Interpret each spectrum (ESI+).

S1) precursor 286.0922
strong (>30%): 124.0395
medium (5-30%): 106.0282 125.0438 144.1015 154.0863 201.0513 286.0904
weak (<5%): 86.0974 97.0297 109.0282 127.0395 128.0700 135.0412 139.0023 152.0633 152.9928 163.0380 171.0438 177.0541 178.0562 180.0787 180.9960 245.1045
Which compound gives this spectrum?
C12H16NO7+; most likely C12H15NO7 as [M+H]+. No structure assigned. Eluted at 28 s.
Chance of each structure for C12H15NO7 [M+H]+: O=CC(O)C(O)C(O)C(O)COC(=O)c1ccncc1 (30%); Buchananine, O=C(OCC1OC(O)C(O)C(O)C1O)c1cccnc1 (13%); (2,3,4,5,6-pentahydroxycyclohexyl) pyridine-3-carboxylate, O=C(OC1C(O)C(O)C(O)C(O)C1O)c1cccnc1 (4%); O=CC(O)C(O)C(O)C(O)COC(=O)c1cccnc1 (3%); not listed (50%)
Assigned peaks: 286.0904: C12H16NO7+ precursor; 154.0863: C8H12NO2+; 124.0395: C6H6NO2+; 106.0282: C6H4NO+

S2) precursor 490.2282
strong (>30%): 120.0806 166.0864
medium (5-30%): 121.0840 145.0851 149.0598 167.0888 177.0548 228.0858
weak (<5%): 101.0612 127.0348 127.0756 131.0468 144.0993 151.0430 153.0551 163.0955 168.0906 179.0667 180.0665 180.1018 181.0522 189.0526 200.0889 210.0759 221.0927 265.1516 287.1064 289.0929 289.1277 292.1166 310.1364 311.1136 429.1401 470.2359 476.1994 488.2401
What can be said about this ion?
Low-mass fragments fit 166.0864 C9H12NO2+, 120.0806 C8H10N+. Often a marker: 120.0806 (phenylalanine immonium); isomers are possible. Eluted at 33 s.

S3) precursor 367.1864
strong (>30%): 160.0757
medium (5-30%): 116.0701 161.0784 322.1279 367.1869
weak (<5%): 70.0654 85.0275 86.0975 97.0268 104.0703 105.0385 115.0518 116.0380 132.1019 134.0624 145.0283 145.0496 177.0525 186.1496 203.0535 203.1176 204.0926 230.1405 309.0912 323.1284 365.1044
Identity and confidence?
[M+H]+ of C18H26N2O6; a weak lead is CN(C)CCc1c[nH]c2ccc(OC3OC(CO)C(O)C(O)C3O)cc12 or something close to it. Eluted at 24 s.
Chance of each structure for C18H26N2O6 [M+H]+: CN(C)CCc1c[nH]c2ccc(OC3OC(CO)C(O)C(O)C3O)cc12 (52%); CN(C)CCc1c[nH]c2cc(OC3OC(CO)C(O)C(O)C3O)ccc12 (18%); not listed (30%)
Assigned peaks: 367.1869: C18H27N2O6+ precursor; 322.1279: C16H20NO6+ (C2H7N lost); 203.1176: C12H15N2O+; 160.0757: C10H10NO+; 116.0701: C5H10NO2+

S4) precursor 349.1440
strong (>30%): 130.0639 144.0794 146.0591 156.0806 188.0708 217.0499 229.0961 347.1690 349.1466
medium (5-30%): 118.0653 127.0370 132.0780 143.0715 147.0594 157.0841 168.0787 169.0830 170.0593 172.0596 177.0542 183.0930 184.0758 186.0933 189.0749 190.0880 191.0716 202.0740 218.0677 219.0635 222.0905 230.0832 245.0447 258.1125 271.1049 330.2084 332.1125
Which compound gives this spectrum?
Low-mass fragments fit 156.0806 C11H10N+, 118.0653 C8H8N+. Eluted at 50 s.

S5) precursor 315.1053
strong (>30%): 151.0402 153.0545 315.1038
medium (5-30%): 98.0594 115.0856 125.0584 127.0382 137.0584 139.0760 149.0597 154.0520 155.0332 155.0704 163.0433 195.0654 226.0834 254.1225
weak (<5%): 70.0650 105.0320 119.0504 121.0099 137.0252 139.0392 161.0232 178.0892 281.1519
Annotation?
Low-mass fragments fit 155.0704 C8H11O3+, 153.0545 C8H9O3+. Eluted at 39 s.

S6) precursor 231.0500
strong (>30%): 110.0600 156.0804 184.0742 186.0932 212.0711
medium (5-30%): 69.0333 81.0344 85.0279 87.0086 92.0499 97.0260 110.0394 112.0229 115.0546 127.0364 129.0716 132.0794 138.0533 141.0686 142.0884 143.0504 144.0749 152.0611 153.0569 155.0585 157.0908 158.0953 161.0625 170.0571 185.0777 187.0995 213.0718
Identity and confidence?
Low-mass fragments fit 110.0600 C6H8NO+, 92.0499 C6H6N+, 85.0279 C4H5O2+, 69.0333 C4H5O+. Eluted at 36 s.

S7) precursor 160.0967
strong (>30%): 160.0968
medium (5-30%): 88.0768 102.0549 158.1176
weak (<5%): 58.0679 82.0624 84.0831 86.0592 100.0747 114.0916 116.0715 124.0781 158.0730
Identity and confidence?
The ion is C7H14NO3+. This scan alone may not settle the call. Eluted at 19 s.

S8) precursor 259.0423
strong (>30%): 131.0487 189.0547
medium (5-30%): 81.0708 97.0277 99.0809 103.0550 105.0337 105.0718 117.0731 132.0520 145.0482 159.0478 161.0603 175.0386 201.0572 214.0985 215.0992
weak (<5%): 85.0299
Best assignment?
Best ion formula, uncertain: C14H11O3S+. Eluted at 42 s.
Chance of each structure for C14H10O3S [M+H]+: 1-benzofuran-2-ylmethyl thiophene-3-carboxylate, O=C(OCc1cc2ccccc2o1)c1ccsc1 (8%); 1-benzofuran-2-ylmethyl thiophene-2-carboxylate, O=C(OCc1cc2ccccc2o1)c1cccs1 (3%); not listed (89%)
Assigned peaks: 189.0547: C11H9O3+ (C3H2S lost); 175.0386: C10H7O3+ (C4H4S lost); 161.0603: C10H9O2+ (C4H2OS lost); 131.0487: C9H7O+; 105.0337: C7H5O+; 103.0550: C8H7+; 97.0277: C5H5O2+

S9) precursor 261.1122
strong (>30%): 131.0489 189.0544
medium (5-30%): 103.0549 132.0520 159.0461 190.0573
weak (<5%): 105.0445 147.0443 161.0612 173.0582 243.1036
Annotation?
[M+H]+ of C15H16O4; a weak lead is Isomeranzin, COc1ccc2ccc(=O)oc2c1CC(=O)C(C)C or something close to it. Likely class: Coumarins and derivatives. Eluted at 1 s.
Chance of each structure: Meranzin, COc1ccc2ccc(=O)oc2c1CC(O)C(C)(C)O as [M+H-H2O]+ (13%); Isomeranzin, COc1ccc2ccc(=O)oc2c1CC(=O)C(C)C as [M+H]+ (9%); Meranzin, COc1ccc2ccc(=O)oc2c1CC1OC1(C)C as [M+H]+ (8%); not listed (70%)
Assigned peaks: 189.0544: C11H9O3+ (C4H8O lost); 131.0489: C9H7O+; 103.0549: C8H7+

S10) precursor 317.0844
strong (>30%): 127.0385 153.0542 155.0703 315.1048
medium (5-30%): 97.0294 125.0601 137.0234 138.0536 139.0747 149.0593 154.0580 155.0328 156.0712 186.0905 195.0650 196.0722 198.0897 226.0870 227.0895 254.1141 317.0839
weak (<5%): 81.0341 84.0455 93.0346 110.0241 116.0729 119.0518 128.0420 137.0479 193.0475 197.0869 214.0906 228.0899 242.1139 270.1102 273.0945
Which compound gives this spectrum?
Low-mass fragments fit 155.0703 C8H11O3+, 153.0542 C8H9O3+, 125.0601 C7H9O2+. Eluted at 37 s.

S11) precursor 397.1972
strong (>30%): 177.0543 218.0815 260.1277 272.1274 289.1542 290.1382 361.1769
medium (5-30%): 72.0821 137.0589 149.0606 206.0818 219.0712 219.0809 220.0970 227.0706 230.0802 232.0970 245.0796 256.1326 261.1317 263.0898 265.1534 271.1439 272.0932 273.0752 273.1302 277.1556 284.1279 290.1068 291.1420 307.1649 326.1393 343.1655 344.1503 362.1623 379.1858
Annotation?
Best ion formula, uncertain: C19H29N2O7+. Eluted at 48 s.
Assigned peaks: 379.1858: C19H27N2O6+ (H2O lost); 361.1769: C19H25N2O5+ (2 H2O lost); 344.1503: C19H22NO5+ (2 H2O + NH3 lost); 343.1655: C19H23N2O4+ (3 H2O lost); 326.1393: C19H20NO4+ (H9NO3 lost); 307.1649: C16H23N2O4+ (C3H6O3 lost); 290.1382: C16H20NO4+; 289.1542: C16H21N2O3+; 284.1279: C17H18NO3+; 272.1274: C16H18NO3+; 271.1439: C16H19N2O2+; 265.1534: C14H21N2O3+; 260.1277: C15H18NO3+; 256.1326: C16H18NO2+; 232.0970: C13H14NO3+; 220.0970: C12H14NO3+; 219.0809: C16H11O+; 218.0815: C12H12NO3+; 206.0818: C11H12NO3+; 177.0543: C10H9O3+; 137.0589: C8H9O2+

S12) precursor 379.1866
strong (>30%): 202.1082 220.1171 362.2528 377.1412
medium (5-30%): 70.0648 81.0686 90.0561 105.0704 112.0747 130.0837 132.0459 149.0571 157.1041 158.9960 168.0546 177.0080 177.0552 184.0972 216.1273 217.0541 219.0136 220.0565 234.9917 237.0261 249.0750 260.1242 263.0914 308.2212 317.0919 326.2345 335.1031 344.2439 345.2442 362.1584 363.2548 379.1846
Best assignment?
Best ion formula, uncertain: C19H27N2O6+. Eluted at 42 s.

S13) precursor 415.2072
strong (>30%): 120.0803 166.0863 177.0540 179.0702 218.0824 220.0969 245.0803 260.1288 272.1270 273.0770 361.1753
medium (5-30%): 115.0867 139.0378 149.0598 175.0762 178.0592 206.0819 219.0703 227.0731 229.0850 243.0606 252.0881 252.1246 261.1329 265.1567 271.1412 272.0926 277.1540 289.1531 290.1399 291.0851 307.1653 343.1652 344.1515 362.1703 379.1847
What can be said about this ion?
Reads as metal adduct ion. Eluted at 30 s.

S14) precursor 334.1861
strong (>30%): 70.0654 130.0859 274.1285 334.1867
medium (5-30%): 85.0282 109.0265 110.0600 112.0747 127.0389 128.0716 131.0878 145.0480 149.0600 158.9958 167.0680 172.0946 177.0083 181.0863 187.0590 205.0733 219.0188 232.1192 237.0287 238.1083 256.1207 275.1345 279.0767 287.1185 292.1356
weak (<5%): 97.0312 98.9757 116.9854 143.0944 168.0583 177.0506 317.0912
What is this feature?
Low-mass fragments fit 130.0859 C6H12NO2+, 127.0389 C6H7O3+, 110.0600 C6H8NO+, 85.0282 C4H5O2+, 70.0654 C4H8N+. Often a marker: 70.0654 (proline immonium); isomers are possible. Eluted at 43 s.

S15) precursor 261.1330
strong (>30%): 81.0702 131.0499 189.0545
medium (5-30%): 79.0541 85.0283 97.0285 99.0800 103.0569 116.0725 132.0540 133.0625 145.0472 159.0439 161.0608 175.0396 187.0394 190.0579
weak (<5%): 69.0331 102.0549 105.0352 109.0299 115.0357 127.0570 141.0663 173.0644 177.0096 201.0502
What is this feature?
Losses from the precursor: C6H12O6 to 81.0702. Low-mass fragments fit 97.0285 C5H5O2+, 85.0283 C4H5O2+, 81.0702 C6H9+, 79.0541 C6H7+. Eluted at 43 s.

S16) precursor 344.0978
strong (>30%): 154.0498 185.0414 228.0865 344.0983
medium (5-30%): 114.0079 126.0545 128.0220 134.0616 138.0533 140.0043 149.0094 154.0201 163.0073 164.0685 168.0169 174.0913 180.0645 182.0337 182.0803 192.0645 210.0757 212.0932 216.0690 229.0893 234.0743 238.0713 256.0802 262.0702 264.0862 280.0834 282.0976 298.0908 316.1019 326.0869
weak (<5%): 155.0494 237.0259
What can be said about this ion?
Best ion formula, uncertain: C14H18NO9+. Eluted at 40 s.
Assigned peaks: 344.0983: C14H18NO9+ precursor; 326.0869: C14H16NO8+ (H2O lost); 316.1019: C13H18NO8+ (CO lost); 298.0908: C13H16NO7+ (CH2O2 lost); 282.0976: C13H16NO6+ (CH2O3 lost); 264.0862: C13H14NO5+ (CH4O4 lost); 262.0702: C13H12NO5+ (CH6O4 lost); 256.0802: C11H14NO6+ (C3H4O3 lost); 238.0713: C11H12NO5+; 228.0865: C10H14NO5+; 210.0757: C10H12NO4+; 192.0645: C10H10NO3+; 182.0803: C9H12NO3+; 180.0645: C9H10NO3+; 174.0913: C11H12NO+; 155.0494: C11H7O+; 154.0498: C7H8NO3+; 126.0545: C6H8NO2+

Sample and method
Source given for the study: food metagenome
Mass spectrometer: maXis
Method: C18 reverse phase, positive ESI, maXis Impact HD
Extract: ethanol-water
Material: food
Title: GFOP - Food - Plate1-26;28
Tags: Food, Global FoodOmics, GFOP, Beverage
